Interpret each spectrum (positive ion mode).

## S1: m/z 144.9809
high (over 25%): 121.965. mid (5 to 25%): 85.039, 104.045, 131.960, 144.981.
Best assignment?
Best ion formula, uncertain: C2H7ClO3P+. This scan alone may not settle the call. Much of the strong signal is not assigned to this ion. RT 9.7 min.

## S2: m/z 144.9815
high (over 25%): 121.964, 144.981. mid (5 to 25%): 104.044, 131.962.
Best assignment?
Reads as inorganic or metal-containing ion. (p = 0.80). RT 9.8 min.

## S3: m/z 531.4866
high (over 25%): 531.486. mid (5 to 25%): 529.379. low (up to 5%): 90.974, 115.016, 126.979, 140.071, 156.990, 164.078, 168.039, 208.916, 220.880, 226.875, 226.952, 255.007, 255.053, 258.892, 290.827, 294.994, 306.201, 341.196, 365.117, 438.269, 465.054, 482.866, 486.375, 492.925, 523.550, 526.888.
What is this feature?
Best ion formula, uncertain: C32H64N2NaO2+. This ion alone may not settle the call. RT 9.7 min.

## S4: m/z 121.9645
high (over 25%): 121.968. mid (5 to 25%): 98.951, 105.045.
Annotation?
Reads as inorganic or metal-containing ion. This scan alone may not settle the call. (p = 0.55). RT 9.7 min.

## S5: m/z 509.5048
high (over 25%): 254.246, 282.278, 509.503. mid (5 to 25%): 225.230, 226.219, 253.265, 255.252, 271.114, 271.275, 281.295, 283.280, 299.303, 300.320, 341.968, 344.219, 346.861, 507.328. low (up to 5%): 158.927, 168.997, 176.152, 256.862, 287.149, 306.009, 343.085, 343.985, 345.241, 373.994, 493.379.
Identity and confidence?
Best ion formula, uncertain: C32H65N2O2+. This scan alone may not settle the call. (p = 0.78). RT 9.8 min.
Candidates for C32H64N2O2 [M+H]+, with the chance of each: N-[2-(tetradecanoylamino)ethyl]hexadecanamide, CCCCCCCCCCCCCCCC(=O)NCCNC(=O)CCCCCCCCCCCCC 11%; N-[4-(tetradecanoylamino)butyl]tetradecanamide, CCCCCCCCCCCCCC(=O)NCCCCNC(=O)CCCCCCCCCCCCC 3%; something else 86%

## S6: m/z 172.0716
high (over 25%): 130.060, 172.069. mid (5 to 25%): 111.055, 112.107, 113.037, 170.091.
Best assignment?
Ion C6H10N3O3+, likely [M+H]+ of C6H9N3O3; structure open. (p = 0.86). RT 9.7 min.

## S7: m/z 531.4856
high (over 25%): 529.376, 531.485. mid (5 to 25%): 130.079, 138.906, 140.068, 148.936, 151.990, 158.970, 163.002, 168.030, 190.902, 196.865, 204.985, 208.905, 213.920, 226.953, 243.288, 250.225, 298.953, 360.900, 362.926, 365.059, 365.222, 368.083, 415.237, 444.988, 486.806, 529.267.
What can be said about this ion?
Best ion formula, uncertain: C32H64N2NaO2+. This ion alone may not settle the call. RT 9.7 min.

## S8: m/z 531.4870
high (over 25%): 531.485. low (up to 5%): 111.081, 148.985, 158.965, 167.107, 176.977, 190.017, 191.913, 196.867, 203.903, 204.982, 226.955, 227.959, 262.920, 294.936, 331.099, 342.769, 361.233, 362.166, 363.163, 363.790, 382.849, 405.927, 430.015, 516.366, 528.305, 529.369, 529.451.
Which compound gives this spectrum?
Composition C32H64N2NaO2+; not identified further. This ion alone may not settle the call. RT 9.8 min.

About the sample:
Source given for the study: Homo sapiens
Mass spectrometer: maXis
Preparation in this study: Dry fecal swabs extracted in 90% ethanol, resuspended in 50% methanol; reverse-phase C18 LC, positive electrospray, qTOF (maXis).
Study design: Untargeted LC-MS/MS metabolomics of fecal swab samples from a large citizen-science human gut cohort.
Dataset: AmericanGut3K dataset
Keywords: Fecal
Accession: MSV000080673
